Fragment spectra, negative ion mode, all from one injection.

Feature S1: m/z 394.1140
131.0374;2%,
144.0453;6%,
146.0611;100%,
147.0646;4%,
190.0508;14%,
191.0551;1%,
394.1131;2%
No confident formula. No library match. CE 27.5.

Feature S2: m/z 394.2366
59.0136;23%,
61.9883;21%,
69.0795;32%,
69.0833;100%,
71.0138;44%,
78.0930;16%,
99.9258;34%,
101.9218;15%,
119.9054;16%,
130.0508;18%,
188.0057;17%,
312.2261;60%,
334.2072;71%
Fragments with one fitting formula: 130.0508 C5H8NO3-, 71.0138 C3H3O2-, 59.0136 C2H3O2-. No confident formula. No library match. CE 27.5.

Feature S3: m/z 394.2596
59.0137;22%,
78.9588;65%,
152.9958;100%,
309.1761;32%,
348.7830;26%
Ion formula probably C22H36NO5-. Much of the strong signal is not assigned to this ion. CE 27.5.

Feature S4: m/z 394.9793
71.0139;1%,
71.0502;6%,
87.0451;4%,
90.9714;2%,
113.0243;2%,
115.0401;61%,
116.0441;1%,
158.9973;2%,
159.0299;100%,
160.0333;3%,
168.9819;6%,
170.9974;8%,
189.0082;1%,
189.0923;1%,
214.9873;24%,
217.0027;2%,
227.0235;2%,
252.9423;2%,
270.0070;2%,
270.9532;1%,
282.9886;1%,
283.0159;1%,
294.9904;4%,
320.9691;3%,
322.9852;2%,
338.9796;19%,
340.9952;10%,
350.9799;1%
Fragments with one fitting formula: 159.0299 C6H7O5-, 115.0401 C5H7O3-, 71.0502 C4H7O-. No confident formula. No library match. CE 27.5.

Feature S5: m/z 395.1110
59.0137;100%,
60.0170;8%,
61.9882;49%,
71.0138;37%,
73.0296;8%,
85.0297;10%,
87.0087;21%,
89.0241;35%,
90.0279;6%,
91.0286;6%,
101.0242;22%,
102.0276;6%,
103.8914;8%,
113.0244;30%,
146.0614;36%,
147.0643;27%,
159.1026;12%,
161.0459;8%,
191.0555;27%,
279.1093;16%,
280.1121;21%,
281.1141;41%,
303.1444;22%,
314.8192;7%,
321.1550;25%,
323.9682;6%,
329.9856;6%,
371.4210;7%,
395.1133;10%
Fragments with one fitting formula: 161.0459 C6H9O5-, 159.1026 C8H15O3-, 113.0244 C5H5O3-, 101.0242 C4H5O3-, 89.0241 C3H5O3-, 87.0087 C3H3O3-, 85.0297 C4H5O2-, 73.0296 C3H5O2-, 71.0138 C3H3O2-, 59.0137 C2H3O2-. Often a marker: 113.0244 (hexuronic acid or hexose fragment), 89.0241 (lactate); isomers are possible. No confident formula. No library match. CE 27.5.

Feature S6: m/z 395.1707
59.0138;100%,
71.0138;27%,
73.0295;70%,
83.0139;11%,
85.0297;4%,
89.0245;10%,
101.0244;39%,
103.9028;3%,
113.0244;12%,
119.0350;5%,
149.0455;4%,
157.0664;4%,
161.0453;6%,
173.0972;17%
Ion C20H27O8-, likely [M-H]- of C20H28O8; structure open. Estimated probability 0.72. CE 27.5.
Fragment ions: 59.0138 = C2H3O2-; 71.0138 = C3H3O2-; 73.0295 = C3H5O2-; 83.0139 = C4H3O2-; 85.0297 = C4H5O2-; 89.0245 = C3H5O3-; 101.0244 = C4H5O3-; 113.0244 = C5H5O3-; 119.0350 = C4H7O4-; 161.0453 = C6H9O5-; 173.0972 = C12H13O-

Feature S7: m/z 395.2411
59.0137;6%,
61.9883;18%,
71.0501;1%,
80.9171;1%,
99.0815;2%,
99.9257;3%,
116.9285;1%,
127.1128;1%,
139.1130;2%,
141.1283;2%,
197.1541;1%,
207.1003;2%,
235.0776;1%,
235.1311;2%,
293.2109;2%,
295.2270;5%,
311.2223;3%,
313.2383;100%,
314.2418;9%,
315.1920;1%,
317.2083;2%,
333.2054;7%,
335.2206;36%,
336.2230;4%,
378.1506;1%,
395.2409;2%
Losses from the precursor: C2H4O2 to 335.2206. Fragments with one fitting formula: 59.0137 C2H3O2-. No confident formula. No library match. CE 27.5.

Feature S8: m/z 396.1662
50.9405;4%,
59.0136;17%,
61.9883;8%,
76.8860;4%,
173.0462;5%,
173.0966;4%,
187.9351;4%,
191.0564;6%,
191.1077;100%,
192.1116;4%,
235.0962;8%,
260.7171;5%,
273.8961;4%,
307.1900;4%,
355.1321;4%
Ion formula probably C19H26NO8-. Estimated probability 0.88. CE 27.5.
Fragment ions: 59.0136 = C2H3O2-; 173.0462 = C7H9O5-; 173.0966 = C12H13O-; 191.0564 = C7H11O6-; 191.1077 = C12H15O2-

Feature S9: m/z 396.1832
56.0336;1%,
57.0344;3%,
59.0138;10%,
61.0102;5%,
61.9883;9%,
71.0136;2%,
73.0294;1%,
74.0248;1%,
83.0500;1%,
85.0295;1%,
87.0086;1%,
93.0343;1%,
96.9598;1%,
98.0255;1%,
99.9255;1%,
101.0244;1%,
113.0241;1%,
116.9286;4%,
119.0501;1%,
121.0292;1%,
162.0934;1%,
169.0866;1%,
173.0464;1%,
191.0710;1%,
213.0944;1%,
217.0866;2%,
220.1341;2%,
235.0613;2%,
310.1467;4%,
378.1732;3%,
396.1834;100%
Losses from the precursor: H2O to 378.1732. Fragments with one fitting formula: 113.0241 C5H5O3-, 101.0244 C4H5O3-, 93.0343 C6H5O-, 87.0086 C3H3O3-, 85.0295 C4H5O2-, 83.0500 C5H7O-, 74.0248 C2H4NO2-, 73.0294 C3H5O2-, 71.0136 C3H3O2-, 59.0138 C2H3O2-, 57.0344 C3H5O-. No confident formula. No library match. CE 27.5.

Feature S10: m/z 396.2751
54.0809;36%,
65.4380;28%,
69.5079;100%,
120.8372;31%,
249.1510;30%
Ion formula probably C22H38NO5-. Much of the strong signal is not assigned to this ion. CE 27.5.

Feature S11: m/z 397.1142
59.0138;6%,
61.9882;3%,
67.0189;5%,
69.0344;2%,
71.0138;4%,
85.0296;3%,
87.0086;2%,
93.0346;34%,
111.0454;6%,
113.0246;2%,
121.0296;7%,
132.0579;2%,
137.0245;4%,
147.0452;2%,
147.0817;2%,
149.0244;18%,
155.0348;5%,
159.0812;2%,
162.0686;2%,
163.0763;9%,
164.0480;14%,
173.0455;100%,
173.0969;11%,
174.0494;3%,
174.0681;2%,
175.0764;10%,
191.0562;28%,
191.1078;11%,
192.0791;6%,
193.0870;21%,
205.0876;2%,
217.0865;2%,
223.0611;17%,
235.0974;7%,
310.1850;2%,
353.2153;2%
Tentatively 4-Sinapoylquinic acid, COc1cc(C=CC(=O)OC2C(O)CC(O)(C(=O)O)CC2O)cc(OC)c1O or a related isomer (C18H22O10, [M-H]-). Estimated probability 0.52. CE 27.5.
Fragment ions: 59.0138 = C2H3O2-; 67.0189 = C4H3O-; 71.0138 = C3H3O2-; 93.0346 = C6H5O-; 111.0454 = C6H7O2-; 121.0296 = C7H5O2-; 149.0244 = C8H5O3-; 155.0348 = C7H7O4-; 163.0763 = C10H11O2-; 164.0480 = C9H8O3-•; 173.0455 = C7H9O5-; 173.0969 = C12H13O-; 175.0764 = C11H11O2-; 191.0562 = C7H11O6-; 191.1078 = C12H15O2-; 193.0870 = C11H13O3-; 223.0611 = C11H11O5-; 235.0974 = C13H15O4-
Candidates for C18H22O10 [M-H]-, with the chance of each: 4-Sinapoylquinic acid, COc1cc(C=CC(=O)OC2C(O)CC(O)(C(=O)O)CC2O)cc(OC)c1O 30%; 3-O-sinapoylquinic acid, COc1cc(C=CC(=O)OC2CC(O)(C(=O)O)CC(O)C2O)cc(OC)c1O 8%; other 62%

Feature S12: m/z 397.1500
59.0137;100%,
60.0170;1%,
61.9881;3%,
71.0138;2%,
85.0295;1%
Ion C19H25O9-, likely [M-H]- of C19H26O9; structure open. Estimated probability 0.81. CE 27.5.
Fragment ions: 59.0137 = C2H3O2-

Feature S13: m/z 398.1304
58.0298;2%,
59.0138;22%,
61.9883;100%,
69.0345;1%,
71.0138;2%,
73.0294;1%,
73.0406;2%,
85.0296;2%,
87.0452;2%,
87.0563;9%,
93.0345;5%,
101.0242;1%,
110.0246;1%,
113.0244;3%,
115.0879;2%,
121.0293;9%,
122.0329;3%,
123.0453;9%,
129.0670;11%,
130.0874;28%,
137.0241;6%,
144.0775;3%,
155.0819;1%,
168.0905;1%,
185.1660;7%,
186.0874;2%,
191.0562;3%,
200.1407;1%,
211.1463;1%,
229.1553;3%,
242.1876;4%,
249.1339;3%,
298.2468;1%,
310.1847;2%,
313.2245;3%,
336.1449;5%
Fragments with one fitting formula: 130.0874 C6H12NO2-, 129.0670 C5H9N2O2-, 123.0453 C7H7O2-, 87.0563 C3H7N2O-, 59.0138 C2H3O2-. No confident formula. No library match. CE 27.5.

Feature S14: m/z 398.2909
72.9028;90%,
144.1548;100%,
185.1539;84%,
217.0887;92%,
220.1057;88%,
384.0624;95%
Ion formula probably C22H40NO5-. Much of the strong signal is not assigned to this ion. CE 27.5.

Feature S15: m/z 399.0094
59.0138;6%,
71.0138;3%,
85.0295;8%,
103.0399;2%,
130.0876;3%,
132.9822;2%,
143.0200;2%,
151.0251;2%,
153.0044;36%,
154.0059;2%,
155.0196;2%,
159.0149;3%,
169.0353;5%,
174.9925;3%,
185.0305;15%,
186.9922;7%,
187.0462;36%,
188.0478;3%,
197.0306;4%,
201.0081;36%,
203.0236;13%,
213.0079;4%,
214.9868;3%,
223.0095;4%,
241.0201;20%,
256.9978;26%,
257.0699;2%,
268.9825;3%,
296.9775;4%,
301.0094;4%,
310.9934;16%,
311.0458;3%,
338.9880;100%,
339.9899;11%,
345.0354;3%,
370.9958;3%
Losses from the precursor: C2H4O2 to 338.9880. Formula candidates: C11H16N2O8PS2- 0.85. Top candidate: [M-H]- of C11H17N2O8PS2. If C11H16N2O8PS2-: fragment formulas: 338.9880 C9H12N2O6PS2-, 310.9934 C8H12N2O5PS2-, 296.9775 C7H10N2O5PS2-, 85.0295 C4H5O2-, 59.0138 C2H3O2-. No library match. CE 27.5.

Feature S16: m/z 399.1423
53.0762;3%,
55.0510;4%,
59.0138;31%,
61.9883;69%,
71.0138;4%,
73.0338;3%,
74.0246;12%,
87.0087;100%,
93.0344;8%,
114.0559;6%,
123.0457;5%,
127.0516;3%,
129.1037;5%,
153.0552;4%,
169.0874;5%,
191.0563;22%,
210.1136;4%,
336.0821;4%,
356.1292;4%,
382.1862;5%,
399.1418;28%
Fragments with one fitting formula: 114.0559 C5H8NO2-, 93.0344 C6H5O-, 87.0087 C3H3O3-, 74.0246 C2H4NO2-, 59.0138 C2H3O2-. No confident formula. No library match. CE 27.5.

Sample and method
Source given for the study: Stemona japonica
Instrument: Q Exactive
Data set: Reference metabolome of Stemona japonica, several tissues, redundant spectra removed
